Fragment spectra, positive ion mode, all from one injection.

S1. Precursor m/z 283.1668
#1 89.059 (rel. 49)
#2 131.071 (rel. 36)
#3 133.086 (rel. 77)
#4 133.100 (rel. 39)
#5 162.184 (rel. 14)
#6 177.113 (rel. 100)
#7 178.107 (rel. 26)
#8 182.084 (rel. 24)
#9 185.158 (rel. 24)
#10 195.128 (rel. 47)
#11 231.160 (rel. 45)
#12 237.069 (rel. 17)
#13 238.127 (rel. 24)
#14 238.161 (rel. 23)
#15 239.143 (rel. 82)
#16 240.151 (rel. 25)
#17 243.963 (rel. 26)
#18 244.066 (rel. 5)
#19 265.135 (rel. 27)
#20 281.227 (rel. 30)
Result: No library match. Formula candidates: C12H28O5P+ (56% of fragment height). Small ions: 89.059 C4H9O2+. Possible markers: 89.059 (polyethylene glycol unit). Retention time: 1.9 min.

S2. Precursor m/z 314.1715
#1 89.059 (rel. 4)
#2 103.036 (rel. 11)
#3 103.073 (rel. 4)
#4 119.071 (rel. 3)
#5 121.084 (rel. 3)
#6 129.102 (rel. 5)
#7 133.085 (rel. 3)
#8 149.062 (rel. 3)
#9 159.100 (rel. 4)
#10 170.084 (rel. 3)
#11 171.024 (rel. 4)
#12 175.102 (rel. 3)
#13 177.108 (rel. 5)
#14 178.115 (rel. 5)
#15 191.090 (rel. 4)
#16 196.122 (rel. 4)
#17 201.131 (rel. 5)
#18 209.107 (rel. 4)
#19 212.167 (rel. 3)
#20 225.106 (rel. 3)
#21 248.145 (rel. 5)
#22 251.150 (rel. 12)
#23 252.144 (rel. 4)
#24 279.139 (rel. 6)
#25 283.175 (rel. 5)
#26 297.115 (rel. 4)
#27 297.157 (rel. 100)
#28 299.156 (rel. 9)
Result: Composition C19H24NO3+; not identified further. This scan alone may not settle the call. Much of the strong signal is not assigned to this ion. Retention time: 2.2 min.

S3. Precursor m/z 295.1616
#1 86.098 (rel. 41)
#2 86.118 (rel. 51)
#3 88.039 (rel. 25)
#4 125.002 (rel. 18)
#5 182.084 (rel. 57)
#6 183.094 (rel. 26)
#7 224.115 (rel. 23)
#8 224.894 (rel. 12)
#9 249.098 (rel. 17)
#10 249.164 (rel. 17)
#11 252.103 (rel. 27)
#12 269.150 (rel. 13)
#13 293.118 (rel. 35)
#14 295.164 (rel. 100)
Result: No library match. Formula: undetermined. Small ions: 88.039 C3H6NO2+, 86.098 C5H12N+. Possible markers: 86.098 (leucine or isoleucine immonium). Retention time: 1.8 min.

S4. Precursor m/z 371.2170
#1 84.044 (rel. 7)
#2 87.043 (rel. 10) "C4H7O2+"
#3 89.058 (rel. 46)
#4 131.072 (rel. 11) "C6H11O3+"
#5 133.086 (rel. 100)
#6 134.086 (rel. 9)
#7 148.058 (rel. 4)
#8 165.092 (rel. 5) "C10H13O2+"
#9 173.131 (rel. 4)
#10 177.112 (rel. 61)
#11 178.125 (rel. 4)
#12 200.125 (rel. 6)
#13 221.136 (rel. 28)
#14 223.140 (rel. 4)
#15 237.073 (rel. 6)
#16 239.109 (rel. 4)
#17 239.146 (rel. 6)
#18 265.167 (rel. 4)
#19 283.177 (rel. 10)
#20 284.184 (rel. 7)
#21 308.167 (rel. 7)
#22 309.189 (rel. 4)
#23 327.206 (rel. 6)
#24 337.179 (rel. 6)
#25 356.165 (rel. 5)
#26 363.844 (rel. 4)
#27 366.217 (rel. 5)
#28 369.192 (rel. 8)
Result: Ion formula probably C21H32NaO4+. This ion alone may not settle the call. Retention time: 2.4 min.

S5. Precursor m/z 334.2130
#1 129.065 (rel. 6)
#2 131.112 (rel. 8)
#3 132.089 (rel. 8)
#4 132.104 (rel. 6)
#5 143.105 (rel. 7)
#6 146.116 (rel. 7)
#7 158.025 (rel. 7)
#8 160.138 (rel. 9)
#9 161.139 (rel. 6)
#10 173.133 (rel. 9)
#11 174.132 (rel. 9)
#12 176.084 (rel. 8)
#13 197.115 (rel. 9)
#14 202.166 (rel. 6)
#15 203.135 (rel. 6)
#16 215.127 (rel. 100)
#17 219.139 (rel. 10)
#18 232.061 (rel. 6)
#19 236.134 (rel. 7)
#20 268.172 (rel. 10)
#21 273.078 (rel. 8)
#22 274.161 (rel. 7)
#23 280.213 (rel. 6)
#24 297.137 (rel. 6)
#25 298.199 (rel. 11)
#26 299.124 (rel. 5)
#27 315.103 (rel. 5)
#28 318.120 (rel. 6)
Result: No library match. Formula candidates: C18H28N3O3+ (60% of fragment height). Small ions: 161.139 C6H17N4O+. Retention time: 2.6 min.

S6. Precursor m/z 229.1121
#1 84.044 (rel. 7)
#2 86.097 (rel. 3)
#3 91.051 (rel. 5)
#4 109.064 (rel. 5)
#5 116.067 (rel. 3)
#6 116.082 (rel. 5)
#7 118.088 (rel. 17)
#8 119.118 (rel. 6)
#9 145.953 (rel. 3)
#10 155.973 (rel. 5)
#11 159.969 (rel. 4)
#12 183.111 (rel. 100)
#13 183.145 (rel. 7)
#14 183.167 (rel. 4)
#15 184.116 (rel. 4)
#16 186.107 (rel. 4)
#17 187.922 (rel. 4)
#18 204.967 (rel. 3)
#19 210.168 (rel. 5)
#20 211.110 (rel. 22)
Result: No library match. Formula: undetermined. Retention time: 1.5 min.

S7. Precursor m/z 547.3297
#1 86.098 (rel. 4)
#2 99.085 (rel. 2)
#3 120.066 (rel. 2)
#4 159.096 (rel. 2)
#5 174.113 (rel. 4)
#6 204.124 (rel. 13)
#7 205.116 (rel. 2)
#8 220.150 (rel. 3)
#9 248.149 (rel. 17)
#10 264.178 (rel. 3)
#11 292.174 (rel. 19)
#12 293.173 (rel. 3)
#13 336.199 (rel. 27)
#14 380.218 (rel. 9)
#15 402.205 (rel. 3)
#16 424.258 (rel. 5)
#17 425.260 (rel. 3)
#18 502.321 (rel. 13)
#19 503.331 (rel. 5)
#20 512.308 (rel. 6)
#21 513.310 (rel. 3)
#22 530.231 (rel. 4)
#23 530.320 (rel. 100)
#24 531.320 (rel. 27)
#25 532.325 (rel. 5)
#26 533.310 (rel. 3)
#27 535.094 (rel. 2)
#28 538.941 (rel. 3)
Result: Ion formula probably C24H51O13+. This scan alone may not settle the call. Much of the strong signal is not assigned to this ion. Retention time: 2.7 min.

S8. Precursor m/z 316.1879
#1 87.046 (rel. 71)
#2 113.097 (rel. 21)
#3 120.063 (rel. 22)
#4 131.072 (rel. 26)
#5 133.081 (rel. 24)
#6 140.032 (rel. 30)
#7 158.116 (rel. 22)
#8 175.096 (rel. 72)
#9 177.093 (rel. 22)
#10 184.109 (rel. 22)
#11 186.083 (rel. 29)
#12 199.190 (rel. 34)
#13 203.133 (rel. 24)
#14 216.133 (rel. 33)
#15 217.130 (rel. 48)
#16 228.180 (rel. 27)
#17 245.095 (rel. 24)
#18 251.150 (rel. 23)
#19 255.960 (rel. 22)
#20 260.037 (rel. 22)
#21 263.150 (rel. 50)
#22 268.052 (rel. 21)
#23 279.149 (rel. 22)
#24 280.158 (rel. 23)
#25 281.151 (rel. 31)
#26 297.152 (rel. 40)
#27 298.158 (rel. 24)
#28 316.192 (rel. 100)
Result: Ion formula probably C19H26NO3+. This scan alone may not settle the call. Much of the strong signal is not assigned to this ion. Retention time: 2.0 min.

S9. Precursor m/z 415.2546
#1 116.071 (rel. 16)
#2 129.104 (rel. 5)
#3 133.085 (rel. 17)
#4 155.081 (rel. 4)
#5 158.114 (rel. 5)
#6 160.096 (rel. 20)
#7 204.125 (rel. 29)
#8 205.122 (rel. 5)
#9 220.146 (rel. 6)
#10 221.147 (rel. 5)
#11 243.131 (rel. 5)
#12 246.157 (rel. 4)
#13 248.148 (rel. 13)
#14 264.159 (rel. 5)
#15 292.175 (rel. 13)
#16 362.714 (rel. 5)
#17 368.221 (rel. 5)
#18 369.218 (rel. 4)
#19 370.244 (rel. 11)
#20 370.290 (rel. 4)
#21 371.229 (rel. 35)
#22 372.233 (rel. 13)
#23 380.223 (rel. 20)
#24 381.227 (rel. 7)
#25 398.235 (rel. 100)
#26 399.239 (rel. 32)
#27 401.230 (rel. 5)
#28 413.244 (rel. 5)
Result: Ion formula probably C18H39O10+. This scan alone may not settle the call. Much of the strong signal is not assigned to this ion. Retention time: 2.4 min.

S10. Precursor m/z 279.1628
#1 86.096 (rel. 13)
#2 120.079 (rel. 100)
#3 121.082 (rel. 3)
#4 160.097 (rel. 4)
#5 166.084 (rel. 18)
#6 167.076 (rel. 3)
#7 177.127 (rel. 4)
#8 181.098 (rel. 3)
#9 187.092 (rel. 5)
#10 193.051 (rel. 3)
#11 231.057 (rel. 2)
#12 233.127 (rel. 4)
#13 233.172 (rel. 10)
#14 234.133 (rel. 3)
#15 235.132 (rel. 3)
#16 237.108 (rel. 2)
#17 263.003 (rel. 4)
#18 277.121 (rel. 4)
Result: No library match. Formula candidates: C10H23N4O5+ (63% of fragment height). Small ions: 86.096 C5H12N+. Retention time: 2.7 min.

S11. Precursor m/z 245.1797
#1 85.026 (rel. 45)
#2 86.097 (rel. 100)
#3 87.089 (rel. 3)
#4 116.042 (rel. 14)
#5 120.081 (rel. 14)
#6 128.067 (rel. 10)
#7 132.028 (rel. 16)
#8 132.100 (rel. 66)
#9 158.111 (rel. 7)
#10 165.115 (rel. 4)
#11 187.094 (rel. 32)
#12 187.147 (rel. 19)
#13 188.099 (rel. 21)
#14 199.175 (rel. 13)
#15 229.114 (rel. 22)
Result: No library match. Formula: undetermined. Mass differences fit CH2O2 to 199.175. Small ions: 86.097 C5H12N+. Possible markers: 86.097 (leucine or isoleucine immonium). Retention time: 2.0 min.

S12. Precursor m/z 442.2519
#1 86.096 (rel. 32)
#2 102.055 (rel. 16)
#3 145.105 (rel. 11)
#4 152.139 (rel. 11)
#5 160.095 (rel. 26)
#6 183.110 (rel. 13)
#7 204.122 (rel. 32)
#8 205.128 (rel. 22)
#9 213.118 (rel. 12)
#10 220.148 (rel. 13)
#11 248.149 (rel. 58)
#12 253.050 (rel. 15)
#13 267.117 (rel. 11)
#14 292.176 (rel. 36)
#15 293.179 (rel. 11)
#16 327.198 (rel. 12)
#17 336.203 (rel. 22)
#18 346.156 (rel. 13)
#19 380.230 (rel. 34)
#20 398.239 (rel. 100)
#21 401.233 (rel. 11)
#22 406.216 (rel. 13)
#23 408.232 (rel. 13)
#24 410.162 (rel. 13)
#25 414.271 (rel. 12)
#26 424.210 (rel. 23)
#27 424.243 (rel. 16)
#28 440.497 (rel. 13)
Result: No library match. Formula: undetermined. Mass differences fit H2O to 424.243. Small ions: 102.055 C4H8NO2+, 86.096 C5H12N+. Possible markers: 86.096 (leucine or isoleucine immonium). Retention time: 2.5 min.

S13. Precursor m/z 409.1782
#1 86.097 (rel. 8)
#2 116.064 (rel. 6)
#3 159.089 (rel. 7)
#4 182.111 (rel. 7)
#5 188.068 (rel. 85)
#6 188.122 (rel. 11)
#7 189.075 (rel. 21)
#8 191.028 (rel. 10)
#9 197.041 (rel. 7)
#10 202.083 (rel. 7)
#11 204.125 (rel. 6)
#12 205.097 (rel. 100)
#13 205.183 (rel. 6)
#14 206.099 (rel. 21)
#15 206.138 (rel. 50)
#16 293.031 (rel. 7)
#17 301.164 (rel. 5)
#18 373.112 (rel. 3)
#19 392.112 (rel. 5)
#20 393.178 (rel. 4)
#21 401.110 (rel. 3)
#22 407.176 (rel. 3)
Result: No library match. Formula candidates: C20H29N2O5S+ (92% of fragment height). Small ions: 86.097 C5H12N+. Retention time: 1.0 min.

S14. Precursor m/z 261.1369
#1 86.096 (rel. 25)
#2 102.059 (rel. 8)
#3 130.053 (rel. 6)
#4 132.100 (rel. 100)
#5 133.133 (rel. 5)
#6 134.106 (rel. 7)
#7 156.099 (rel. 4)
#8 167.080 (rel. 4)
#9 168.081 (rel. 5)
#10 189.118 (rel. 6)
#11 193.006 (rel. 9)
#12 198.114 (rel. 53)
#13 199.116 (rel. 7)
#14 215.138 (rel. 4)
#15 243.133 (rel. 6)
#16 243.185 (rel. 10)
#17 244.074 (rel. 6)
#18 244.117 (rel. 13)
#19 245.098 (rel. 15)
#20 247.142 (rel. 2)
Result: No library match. Formula: undetermined. Small ions: 133.133 C6H17N2O+, 86.096 C5H12N+. Possible markers: 86.096 (leucine or isoleucine immonium). Retention time: 1.6 min.

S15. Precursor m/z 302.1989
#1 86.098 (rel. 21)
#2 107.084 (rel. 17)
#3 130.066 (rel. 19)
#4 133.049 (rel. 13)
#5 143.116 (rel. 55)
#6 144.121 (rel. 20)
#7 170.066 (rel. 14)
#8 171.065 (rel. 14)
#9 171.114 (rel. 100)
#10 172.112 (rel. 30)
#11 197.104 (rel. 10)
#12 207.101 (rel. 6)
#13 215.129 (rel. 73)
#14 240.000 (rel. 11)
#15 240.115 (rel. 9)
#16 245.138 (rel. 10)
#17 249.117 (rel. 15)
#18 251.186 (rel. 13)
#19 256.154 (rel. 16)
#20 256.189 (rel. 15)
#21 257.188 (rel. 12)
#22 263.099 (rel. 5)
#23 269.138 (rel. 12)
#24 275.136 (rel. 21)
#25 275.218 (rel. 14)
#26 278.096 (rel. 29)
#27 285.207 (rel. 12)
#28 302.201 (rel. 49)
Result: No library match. Formula candidates: C14H29N3O2P+ (58% of fragment height). Small ions: 86.098 C5H12N+. Possible markers: 86.098 (leucine or isoleucine immonium). Retention time: 2.7 min.

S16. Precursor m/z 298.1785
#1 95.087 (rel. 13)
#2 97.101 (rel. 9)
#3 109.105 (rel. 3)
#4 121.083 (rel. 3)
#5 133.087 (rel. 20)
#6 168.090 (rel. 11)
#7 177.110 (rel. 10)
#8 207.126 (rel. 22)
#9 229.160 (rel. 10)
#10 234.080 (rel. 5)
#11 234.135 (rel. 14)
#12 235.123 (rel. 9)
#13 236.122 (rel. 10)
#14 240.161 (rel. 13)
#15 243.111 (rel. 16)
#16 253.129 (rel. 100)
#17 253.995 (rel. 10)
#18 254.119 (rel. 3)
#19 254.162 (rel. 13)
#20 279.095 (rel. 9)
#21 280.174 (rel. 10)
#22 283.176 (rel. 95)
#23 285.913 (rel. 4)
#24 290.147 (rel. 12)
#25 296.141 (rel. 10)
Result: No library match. Formula: undetermined. Small ions: 97.101 C7H13+, 95.087 C7H11+. Retention time: 1.9 min.

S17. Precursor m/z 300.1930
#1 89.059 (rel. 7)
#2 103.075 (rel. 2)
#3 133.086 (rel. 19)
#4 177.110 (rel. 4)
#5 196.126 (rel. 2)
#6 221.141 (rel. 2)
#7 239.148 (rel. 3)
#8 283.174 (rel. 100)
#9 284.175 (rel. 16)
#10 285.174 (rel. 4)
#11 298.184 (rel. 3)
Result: Ion formula probably C19H26NO2+. This scan alone may not settle the call. Much of the strong signal is not assigned to this ion. Retention time: 2.0 min.

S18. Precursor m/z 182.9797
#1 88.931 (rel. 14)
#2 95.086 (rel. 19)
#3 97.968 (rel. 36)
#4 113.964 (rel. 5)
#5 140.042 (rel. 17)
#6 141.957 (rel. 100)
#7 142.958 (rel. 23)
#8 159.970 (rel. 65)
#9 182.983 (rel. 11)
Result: Likely inorganic or metal-containing ion. Retention time: 1.6 min.

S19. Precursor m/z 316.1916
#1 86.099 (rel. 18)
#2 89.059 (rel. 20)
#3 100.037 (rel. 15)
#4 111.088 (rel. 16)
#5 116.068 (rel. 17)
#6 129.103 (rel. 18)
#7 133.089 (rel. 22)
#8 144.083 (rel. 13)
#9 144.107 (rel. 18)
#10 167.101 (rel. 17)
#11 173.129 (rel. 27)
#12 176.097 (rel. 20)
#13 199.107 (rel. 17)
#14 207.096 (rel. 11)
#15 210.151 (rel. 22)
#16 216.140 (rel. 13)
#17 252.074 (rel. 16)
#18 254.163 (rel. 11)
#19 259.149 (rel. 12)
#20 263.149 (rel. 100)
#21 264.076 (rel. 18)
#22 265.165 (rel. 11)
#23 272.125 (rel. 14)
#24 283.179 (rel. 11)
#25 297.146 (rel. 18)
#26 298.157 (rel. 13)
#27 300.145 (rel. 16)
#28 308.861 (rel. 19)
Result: Ion formula probably C19H26NO3+. This scan alone may not settle the call. Retention time: 2.1 min.

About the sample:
Organism: Homo sapiens
Acquired on: maXis
Preparation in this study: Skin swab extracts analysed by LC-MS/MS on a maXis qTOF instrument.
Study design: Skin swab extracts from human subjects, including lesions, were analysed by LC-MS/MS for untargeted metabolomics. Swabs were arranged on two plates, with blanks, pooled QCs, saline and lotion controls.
Material: skin swab extract
Dataset: skin swabs
